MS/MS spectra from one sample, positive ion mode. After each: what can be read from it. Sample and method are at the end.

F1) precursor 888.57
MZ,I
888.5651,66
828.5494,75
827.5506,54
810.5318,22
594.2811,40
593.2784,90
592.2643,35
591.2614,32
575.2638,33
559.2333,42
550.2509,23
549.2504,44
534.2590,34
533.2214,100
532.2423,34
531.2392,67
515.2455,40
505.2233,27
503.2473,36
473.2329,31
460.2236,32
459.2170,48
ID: Likely formula C55H74N4O6 ([M+H]+, ion C55H75N4O6+). What was isolated is the M+1 isotope of that ion. Estimated probability 0.81. Retention time: 650 s.

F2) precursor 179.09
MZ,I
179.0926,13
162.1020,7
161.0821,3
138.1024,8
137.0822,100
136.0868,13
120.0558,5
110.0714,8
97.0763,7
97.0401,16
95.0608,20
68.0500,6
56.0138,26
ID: Small ions: 137.0822 C6H9N4+, 110.0714 C5H8N3+, 97.0763 C5H9N2+, 97.0401 C4H5N2O+, 95.0608 C5H7N2+, 68.0500 C4H6N+. Formula: undetermined. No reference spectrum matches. Retention time: 651 s.

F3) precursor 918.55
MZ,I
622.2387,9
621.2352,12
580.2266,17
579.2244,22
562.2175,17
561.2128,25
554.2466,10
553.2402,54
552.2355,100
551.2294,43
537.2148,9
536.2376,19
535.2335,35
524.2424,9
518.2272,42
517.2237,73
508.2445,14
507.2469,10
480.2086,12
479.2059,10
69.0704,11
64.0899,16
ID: Small ions: 69.0704 C5H9+. Formula: undetermined. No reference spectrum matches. Retention time: 653 s.

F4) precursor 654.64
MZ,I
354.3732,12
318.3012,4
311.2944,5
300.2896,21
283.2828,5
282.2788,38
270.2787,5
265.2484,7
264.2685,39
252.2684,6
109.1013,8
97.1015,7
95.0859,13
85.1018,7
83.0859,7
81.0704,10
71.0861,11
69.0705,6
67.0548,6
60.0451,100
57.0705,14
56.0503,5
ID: Small ions: 109.1013 C8H13+, 97.1015 C7H13+, 95.0859 C7H11+, 85.1018 C6H13+, 83.0859 C6H11+, 81.0704 C6H9+, 71.0861 C5H11+, 67.0548 C5H7+. Formula: undetermined. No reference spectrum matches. Retention time: 654 s.

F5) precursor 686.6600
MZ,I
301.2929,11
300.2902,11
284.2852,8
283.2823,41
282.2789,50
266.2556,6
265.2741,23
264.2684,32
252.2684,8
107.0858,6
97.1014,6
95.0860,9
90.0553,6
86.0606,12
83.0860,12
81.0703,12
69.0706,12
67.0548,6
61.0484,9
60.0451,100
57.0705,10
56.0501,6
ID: Small ions: 107.0858 C8H11+, 97.1014 C7H13+, 95.0860 C7H11+, 90.0553 C3H8NO2+, 86.0606 C4H8NO+, 83.0860 C6H11+, 81.0703 C6H9+, 67.0548 C5H7+. Formula: undetermined. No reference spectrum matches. Retention time: 655 s.

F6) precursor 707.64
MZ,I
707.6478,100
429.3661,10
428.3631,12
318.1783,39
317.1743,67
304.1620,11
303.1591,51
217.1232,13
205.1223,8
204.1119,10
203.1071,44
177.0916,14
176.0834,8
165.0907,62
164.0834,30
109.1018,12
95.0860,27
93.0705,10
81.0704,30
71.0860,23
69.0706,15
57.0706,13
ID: Small ions: 109.1018 C8H13+, 95.0860 C7H11+, 93.0705 C7H9+, 81.0704 C6H9+, 71.0860 C5H11+. Formula: undetermined. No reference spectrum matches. Retention time: 655 s.

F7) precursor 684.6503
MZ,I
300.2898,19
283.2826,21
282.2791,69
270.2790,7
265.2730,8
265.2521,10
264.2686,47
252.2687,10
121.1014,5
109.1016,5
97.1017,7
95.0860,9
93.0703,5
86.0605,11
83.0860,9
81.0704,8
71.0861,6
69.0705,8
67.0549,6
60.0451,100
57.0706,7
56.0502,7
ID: Small ions: 109.1016 C8H13+, 97.1017 C7H13+, 95.0860 C7H11+, 93.0703 C7H9+, 86.0605 C4H8NO+, 83.0860 C6H11+, 81.0704 C6H9+, 71.0861 C5H11+, 69.0705 C5H9+. Formula: undetermined. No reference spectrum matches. Retention time: 656 s.

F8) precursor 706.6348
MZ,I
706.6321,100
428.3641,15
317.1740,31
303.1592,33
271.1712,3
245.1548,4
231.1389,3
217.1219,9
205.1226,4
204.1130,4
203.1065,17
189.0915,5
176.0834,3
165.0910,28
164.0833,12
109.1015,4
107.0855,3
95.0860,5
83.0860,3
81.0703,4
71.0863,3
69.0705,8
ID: Small ions: 109.1015 C8H13+, 107.0855 C8H11+, 95.0860 C7H11+, 83.0860 C6H11+, 81.0703 C6H9+, 69.0705 C5H9+. Formula: undetermined. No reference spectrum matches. Retention time: 657 s.

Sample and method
Species: Euphorbiaceae
MS platform: Q-Exactive Plus
Preparation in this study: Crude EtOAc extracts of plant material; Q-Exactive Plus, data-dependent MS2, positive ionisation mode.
Material: plant crude extract
Method: Q-Exactive Plus, ddMS2, positive mode
Setting: New Caledonia
Extract: ethyl acetate
Project: New Caledonian Euphorbiaceae part1
Repository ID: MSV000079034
